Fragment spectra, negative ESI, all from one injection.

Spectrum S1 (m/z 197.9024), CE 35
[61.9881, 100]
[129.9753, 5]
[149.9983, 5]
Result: Likely inorganic or metal-containing ion. This scan alone may not settle the call. The spectrum may be mixed. Retention 0.6 min.

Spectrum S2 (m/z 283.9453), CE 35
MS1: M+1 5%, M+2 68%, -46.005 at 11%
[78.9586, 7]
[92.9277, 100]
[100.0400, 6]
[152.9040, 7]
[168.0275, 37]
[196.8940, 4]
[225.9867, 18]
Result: Likely inorganic or metal-containing ion. Retention 0.7 min.

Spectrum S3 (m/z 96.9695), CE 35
[78.9587, 100] "O3P- (H2O lost)"
[79.9570, 20]
Result: Ion formula H2O4P-; adduct and structure open. May be an in-source fragment. Retention 0.9 min.

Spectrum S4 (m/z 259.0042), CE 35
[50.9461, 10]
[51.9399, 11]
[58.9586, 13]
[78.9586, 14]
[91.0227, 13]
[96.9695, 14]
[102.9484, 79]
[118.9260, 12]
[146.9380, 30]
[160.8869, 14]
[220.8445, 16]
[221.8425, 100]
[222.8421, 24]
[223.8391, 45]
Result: Likely inorganic or metal-containing ion. The spectrum may be mixed. Retention 2.3 min.

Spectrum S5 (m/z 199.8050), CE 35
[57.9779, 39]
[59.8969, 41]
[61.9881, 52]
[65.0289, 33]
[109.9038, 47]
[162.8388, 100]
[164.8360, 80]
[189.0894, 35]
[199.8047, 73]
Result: Likely inorganic or metal-containing ion. Retention 2.3 min.

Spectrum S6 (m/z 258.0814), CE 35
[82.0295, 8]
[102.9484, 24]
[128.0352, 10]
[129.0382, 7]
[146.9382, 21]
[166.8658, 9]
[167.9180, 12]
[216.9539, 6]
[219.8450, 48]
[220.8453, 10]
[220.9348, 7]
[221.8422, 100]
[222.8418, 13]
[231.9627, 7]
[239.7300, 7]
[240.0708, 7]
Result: Ion formula C10H13N2O6-; adduct and structure open. The selected precursor is its M+1 isotope peak. The spectrum may be mixed. Retention 3.0 min.

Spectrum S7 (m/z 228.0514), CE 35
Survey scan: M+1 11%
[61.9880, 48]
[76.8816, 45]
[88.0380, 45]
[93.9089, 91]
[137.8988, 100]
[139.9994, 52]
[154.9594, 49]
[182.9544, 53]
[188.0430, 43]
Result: Ion formula probably C9H10NO6-. Another ion of the same compound would help confirm this. Much of the strong signal is not assigned to this ion. Retention 3.2 min.

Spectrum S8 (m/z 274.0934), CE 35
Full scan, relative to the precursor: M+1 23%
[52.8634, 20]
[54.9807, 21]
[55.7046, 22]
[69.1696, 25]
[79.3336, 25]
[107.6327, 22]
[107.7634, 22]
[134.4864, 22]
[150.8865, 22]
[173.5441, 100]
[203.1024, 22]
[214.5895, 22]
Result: Ion formula C11H16NO7-; adduct and structure open. This scan alone may not settle the call. Much of the strong signal is not assigned to this ion. Retention 4.5 min.

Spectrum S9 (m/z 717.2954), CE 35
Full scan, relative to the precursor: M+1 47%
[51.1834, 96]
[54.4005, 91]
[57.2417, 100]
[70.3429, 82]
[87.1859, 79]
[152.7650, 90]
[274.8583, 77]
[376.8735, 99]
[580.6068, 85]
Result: Ion formula C29H45N6O15-; adduct and structure open. This scan alone may not settle the call. Much of the strong signal is not assigned to this ion. Retention 5.3 min.

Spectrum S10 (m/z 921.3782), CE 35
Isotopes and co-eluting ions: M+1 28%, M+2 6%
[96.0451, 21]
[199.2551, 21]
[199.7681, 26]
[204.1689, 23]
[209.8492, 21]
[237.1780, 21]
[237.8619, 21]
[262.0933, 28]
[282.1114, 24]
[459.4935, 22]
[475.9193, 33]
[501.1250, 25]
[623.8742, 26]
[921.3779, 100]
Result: Ion formula probably C37H58N7O20-. The selected precursor is its M+1 isotope peak. Retention 5.3 min.

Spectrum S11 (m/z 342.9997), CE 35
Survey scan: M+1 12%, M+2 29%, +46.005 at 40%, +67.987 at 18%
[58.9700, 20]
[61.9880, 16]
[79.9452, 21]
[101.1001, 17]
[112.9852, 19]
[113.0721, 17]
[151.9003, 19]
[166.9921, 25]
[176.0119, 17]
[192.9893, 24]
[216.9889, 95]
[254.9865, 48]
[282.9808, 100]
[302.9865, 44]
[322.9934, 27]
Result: Losses from the precursor: HF to 322.9934. No formula scored well. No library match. Retention 9.4 min.

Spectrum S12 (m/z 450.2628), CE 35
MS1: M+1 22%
[253.2171, 100] "C16H29O2-"
[254.2204, 7]
[450.2622, 8] "precursor"
Result: Tentatively the lipid LPE 16:1 (C21H42NO7P, [M-H]-). Retention 10.6 min.

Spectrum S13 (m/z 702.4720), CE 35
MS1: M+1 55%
[59.0135, 30] "C2H3O2-"
[68.0162, 4]
[69.0581, 5]
[140.0116, 5] "C2H7NO4P-"
[196.0376, 8] "C5H11NO5P-"
[253.2172, 94] "C16H29O2-"
[255.2327, 9] "C16H31O2-"
[269.2121, 100] "C16H29O3-"
[269.2475, 5] "C17H33O2-"
[424.1641, 6]
[428.5061, 5]
[450.2628, 19] "C21H41NO7P-"
[496.7604, 4]
[702.4651, 34] "precursor"
Result: C37H69NO9P-; most likely C37H70NO9P as [M-H]-. No structure assigned. Retention 10.7 min.

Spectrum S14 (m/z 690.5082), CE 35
[78.9588, 4] "O3P-"
[140.0115, 6] "C2H7NO4P-"
[227.2013, 5] "C14H27O2-"
[253.2171, 48] "C16H29O2-"
[254.2206, 45]
[255.2335, 100] "C16H31O2-"
[256.2363, 20]
[257.2391, 7]
[690.5027, 30] "precursor"
Result: Probably PE 32:0, C37H74NO8P, as [M-H]-. The spectrum may be mixed. Retention 11.3 min.

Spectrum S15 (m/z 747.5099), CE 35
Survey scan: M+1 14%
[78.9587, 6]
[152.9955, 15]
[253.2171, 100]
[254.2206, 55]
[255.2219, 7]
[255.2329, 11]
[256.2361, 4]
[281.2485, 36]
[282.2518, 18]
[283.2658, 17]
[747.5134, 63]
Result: Ion formula probably C40H74O10P-. Retention 11.8 min.

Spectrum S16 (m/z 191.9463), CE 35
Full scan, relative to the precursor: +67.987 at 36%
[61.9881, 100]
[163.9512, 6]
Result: Likely inorganic or metal-containing ion. This scan alone may not settle the call. Retention 11.8 min.

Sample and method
Sample origin: Vibrio cholerae
MS platform: Thermo Fusion Orbitrap
Run details: strain: N16961 background; method: rp neg; material: bacterial cells; sample source: Bacterial origin; factor: mutanat
Data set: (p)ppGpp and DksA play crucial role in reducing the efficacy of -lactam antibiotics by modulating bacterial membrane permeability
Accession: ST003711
